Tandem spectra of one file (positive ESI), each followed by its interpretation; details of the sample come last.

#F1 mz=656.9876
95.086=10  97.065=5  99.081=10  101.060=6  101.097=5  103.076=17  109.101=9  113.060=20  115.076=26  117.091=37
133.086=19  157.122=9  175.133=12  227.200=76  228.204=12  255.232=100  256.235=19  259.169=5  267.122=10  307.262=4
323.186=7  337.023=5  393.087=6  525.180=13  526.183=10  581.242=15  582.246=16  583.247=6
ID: Fragments with one fitting formula: 117.091 C6H13O2+, 115.076 C6H11O2+, 113.060 C6H9O2+. Elutes at 2029 s.

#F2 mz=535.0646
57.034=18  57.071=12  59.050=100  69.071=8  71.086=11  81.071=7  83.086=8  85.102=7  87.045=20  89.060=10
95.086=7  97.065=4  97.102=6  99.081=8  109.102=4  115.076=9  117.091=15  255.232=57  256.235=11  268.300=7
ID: Fragments with one fitting formula: 87.045 C4H7O2+, 59.050 C3H7O+, 57.034 C3H5O+. Elutes at 2030 s.

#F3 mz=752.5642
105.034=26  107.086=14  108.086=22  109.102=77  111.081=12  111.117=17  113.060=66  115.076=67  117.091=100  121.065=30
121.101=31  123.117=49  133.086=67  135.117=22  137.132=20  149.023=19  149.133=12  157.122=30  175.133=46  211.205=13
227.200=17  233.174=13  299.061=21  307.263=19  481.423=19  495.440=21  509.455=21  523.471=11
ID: Fragments with one fitting formula: 117.091 C6H13O2+, 115.076 C6H11O2+, 109.102 C8H13+. Elutes at 2030 s.

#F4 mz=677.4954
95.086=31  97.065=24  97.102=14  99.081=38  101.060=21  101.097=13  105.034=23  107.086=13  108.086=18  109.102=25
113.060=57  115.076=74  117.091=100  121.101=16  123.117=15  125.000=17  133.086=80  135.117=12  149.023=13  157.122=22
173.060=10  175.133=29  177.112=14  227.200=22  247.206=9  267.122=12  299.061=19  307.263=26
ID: Fragments with one fitting formula: 117.091 C6H13O2+, 115.076 C6H11O2+, 113.060 C6H9O2+. Elutes at 2033 s.

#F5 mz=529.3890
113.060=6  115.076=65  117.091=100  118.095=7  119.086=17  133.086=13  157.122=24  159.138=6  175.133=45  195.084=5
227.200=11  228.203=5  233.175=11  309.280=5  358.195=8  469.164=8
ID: Fragments with one fitting formula: 119.086 C9H11+, 117.091 C6H13O2+, 115.076 C6H11O2+. Elutes at 2029 s.

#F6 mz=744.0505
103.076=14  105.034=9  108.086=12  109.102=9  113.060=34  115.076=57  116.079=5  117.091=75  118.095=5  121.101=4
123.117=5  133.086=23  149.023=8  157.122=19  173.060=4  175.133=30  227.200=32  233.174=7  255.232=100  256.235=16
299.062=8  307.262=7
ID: Fragments with one fitting formula: 117.091 C6H13O2+, 115.076 C6H11O2+, 113.060 C6H9O2+. Elutes at 2028 s.

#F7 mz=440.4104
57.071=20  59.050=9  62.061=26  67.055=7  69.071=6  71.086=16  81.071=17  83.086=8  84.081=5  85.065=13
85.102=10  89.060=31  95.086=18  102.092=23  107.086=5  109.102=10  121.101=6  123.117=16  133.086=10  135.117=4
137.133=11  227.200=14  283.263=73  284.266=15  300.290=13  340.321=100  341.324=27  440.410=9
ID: Fragments with one fitting formula: 102.092 C5H12NO+, 89.060 C4H9O2+, 62.061 C2H8NO+. Commonly read as 89.060 (polyethylene glycol unit), though other structures fit. Elutes at 2033 s.

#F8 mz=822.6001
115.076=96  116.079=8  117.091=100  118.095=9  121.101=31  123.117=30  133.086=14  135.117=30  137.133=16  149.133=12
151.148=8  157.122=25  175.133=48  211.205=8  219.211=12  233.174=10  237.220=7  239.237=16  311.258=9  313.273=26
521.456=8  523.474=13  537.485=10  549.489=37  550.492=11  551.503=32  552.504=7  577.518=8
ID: Fragments with one fitting formula: 121.101 C9H13+, 117.091 C6H13O2+, 115.076 C6H11O2+. Elutes at 2029 s.

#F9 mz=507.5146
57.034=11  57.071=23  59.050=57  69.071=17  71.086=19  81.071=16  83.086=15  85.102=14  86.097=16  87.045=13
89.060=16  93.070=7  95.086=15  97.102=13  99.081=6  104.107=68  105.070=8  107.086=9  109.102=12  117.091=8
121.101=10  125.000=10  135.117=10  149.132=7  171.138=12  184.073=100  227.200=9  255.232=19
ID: Fragments with one fitting formula: 104.107 C5H14NO+, 59.050 C3H7O+, 57.071 C4H9+. Commonly read as 104.107 (choline), though other structures fit. Elutes at 2029 s.

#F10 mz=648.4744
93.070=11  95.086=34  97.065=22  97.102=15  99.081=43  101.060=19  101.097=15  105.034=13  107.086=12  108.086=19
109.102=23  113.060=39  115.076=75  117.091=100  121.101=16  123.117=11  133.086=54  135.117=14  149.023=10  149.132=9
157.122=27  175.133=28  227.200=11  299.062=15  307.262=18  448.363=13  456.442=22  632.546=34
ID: Fragments with one fitting formula: 117.091 C6H13O2+, 115.076 C6H11O2+, 99.081 C6H11O+. Elutes at 2030 s.

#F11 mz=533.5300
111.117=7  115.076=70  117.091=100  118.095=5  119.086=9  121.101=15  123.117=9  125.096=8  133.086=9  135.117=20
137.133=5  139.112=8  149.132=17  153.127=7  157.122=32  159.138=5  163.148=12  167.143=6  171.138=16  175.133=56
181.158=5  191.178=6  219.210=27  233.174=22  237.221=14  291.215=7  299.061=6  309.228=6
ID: Fragments with one fitting formula: 135.117 C10H15+, 117.091 C6H13O2+, 115.076 C6H11O2+. Elutes at 2028 s.

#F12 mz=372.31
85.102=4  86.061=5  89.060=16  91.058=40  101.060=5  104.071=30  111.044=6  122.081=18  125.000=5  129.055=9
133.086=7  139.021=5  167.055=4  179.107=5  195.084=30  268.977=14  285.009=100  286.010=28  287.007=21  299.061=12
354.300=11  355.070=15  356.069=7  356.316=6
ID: Fragments with one fitting formula: 122.081 C4H12NO3+, 104.071 C4H10NO2+, 89.060 C4H9O2+. Commonly read as 89.060 (polyethylene glycol unit), though other structures fit. Elutes at 2032 s.

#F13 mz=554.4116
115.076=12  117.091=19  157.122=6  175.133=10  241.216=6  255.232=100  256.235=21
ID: Fragments with one fitting formula: 117.091 C6H13O2+, 115.076 C6H11O2+. Elutes at 2031 s.

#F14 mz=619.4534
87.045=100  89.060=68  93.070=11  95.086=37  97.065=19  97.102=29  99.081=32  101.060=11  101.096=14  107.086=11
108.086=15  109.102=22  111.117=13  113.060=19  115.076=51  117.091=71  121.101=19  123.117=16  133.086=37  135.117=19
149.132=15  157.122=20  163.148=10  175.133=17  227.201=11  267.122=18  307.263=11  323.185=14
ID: Fragments with one fitting formula: 117.091 C6H13O2+, 89.060 C4H9O2+, 87.045 C4H7O2+. Commonly read as 89.060 (polyethylene glycol unit), though other structures fit. Elutes at 2031 s.

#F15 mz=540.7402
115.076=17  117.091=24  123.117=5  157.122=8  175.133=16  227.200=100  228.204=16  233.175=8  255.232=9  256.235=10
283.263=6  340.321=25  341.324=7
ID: Fragments with one fitting formula: 123.117 C9H15+, 115.076 C6H11O2+. Elutes at 2031 s.

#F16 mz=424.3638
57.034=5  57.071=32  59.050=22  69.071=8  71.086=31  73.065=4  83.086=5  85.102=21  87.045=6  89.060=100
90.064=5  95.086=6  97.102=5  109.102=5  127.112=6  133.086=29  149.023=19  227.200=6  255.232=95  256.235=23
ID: Fragments with one fitting formula: 89.060 C4H9O2+, 71.086 C5H11+, 57.071 C4H9+. Commonly read as 89.060 (polyethylene glycol unit), though other structures fit. Elutes at 2030 s.

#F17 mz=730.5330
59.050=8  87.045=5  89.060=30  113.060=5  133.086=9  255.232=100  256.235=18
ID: Fragments with one fitting formula: 113.060 C6H9O2+, 89.060 C4H9O2+, 59.050 C3H7O+. Commonly read as 89.060 (polyethylene glycol unit), though other structures fit. Elutes at 2030 s.

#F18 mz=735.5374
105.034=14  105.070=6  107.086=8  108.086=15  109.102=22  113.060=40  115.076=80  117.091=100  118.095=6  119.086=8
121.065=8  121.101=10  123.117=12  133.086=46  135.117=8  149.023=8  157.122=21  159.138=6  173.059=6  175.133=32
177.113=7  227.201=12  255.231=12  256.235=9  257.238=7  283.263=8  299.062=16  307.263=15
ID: Fragments with one fitting formula: 117.091 C6H13O2+, 115.076 C6H11O2+, 113.060 C6H9O2+. Elutes at 2033 s.

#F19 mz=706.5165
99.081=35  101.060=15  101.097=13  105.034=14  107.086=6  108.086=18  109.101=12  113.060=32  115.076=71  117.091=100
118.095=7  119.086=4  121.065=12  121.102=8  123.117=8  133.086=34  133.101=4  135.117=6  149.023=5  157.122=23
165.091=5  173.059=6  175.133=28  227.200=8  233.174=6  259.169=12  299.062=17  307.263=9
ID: Fragments with one fitting formula: 117.091 C6H13O2+, 115.076 C6H11O2+, 99.081 C6H11O+. Elutes at 2027 s.

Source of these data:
Source: Theonella swinhoei
Mass spectrometer: Q Exactive
Preparation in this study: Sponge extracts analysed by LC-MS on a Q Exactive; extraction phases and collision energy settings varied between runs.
Study: Theonella swinhoei (white chemotype)
